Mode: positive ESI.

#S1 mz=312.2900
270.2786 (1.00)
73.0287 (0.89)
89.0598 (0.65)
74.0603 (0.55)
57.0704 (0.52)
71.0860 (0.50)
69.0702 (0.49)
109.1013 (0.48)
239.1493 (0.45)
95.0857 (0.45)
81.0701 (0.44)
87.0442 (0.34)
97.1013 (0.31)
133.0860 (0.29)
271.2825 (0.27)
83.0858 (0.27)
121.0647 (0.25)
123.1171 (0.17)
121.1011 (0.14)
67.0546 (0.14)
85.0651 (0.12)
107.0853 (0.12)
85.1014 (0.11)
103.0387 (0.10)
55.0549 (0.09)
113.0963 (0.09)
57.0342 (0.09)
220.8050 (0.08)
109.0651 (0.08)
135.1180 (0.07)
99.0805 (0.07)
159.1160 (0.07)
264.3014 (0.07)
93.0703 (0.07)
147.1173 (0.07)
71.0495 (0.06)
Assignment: Precursor loses C2H2O to 270.2786. Main product ions: 270.2786 C17H36NO+, 73.0287 C3H5O2+. Tentative composition C19H38NO2+. It comes off at 5.7 min.

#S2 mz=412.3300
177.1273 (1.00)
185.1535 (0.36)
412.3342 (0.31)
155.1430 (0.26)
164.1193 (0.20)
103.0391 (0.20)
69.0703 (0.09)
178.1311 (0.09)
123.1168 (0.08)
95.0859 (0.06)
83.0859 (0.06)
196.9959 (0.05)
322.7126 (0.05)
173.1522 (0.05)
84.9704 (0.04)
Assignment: Fragments with one fitting formula: 123.1168 C9H15+, 103.0391 C4H7O3+, 69.0703 C5H9+. It comes off at 6.1 min.

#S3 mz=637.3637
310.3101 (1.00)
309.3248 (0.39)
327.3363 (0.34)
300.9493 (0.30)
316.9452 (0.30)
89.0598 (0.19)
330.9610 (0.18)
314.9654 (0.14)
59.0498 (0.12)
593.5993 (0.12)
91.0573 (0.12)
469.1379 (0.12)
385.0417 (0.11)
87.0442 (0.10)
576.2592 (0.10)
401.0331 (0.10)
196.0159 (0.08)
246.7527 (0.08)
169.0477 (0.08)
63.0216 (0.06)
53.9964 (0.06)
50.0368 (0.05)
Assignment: Fragments with one fitting formula: 89.0598 C4H9O2+, 87.0442 C4H7O2+, 59.0498 C3H7O+. Often a marker: 89.0598 (polyethylene glycol unit); isomers are possible. It comes off at 6.3 min.

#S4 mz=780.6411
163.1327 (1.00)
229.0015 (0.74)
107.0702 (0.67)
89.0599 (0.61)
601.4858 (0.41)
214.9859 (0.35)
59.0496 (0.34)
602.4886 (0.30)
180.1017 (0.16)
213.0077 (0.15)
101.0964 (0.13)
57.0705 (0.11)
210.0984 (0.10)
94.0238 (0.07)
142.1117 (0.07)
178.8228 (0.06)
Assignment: Fragments with one fitting formula: 163.1327 C8H19O3+, 107.0702 C4H11O3+, 89.0599 C4H9O2+. Often a marker: 89.0599 (polyethylene glycol unit); isomers are possible. It comes off at 6.4 min.

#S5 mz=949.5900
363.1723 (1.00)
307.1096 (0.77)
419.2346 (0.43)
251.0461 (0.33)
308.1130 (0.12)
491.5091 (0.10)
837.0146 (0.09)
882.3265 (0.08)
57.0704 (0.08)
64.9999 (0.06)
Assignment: Peaks explained: 307.1096 C16H20O4P+, 251.0461 C12H12O4P+, 57.0704 C4H9+. Tentative composition C56H87O8P2+. It comes off at 6.4 min.
Possible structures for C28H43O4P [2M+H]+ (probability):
- bis(2,4-ditert-butylphenyl) hydrogen phosphate, CC(C)(C)c1ccc(OP(=O)(O)Oc2ccc(C(C)(C)C)cc2C(C)(C)C)c(C(C)(C)C)c1, p=0.30
- something else, p=0.70

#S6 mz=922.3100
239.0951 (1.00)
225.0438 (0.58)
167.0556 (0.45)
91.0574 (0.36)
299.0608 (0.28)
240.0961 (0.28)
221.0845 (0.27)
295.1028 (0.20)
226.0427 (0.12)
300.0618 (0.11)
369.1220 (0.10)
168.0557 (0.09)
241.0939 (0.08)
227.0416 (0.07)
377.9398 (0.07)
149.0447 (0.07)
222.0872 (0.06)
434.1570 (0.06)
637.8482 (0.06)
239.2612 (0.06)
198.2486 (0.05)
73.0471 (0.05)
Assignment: Likely siloxane background ion. It comes off at 6.6 min.

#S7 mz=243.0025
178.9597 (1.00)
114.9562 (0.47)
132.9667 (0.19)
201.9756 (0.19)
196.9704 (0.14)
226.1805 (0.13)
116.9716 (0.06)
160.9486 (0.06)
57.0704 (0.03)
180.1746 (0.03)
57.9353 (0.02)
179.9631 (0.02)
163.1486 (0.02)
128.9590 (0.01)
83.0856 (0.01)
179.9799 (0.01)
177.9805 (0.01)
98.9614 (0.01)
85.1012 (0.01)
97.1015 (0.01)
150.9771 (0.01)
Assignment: Likely inorganic or metal-containing ion. It comes off at 6.7 min.

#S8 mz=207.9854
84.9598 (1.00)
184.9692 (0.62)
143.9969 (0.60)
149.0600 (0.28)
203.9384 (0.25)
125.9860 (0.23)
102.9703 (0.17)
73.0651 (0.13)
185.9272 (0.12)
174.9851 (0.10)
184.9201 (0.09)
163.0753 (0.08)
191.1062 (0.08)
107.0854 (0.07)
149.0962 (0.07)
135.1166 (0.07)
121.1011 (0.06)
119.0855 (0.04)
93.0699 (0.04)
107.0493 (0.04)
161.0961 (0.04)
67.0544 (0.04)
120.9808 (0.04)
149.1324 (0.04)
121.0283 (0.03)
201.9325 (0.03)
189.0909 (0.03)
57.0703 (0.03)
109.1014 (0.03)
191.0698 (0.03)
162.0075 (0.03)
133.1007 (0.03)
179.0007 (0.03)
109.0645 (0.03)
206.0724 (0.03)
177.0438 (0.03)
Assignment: Reads as calcium adduct ion (CaC6H6N3OS+). It comes off at 8.2 min.

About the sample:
Organism: Rattus norvegicus
Instrument: Q Exactive
Sample: material: feces
Title: ONR RatStudy
Keywords: Sleep Deprivation
Repository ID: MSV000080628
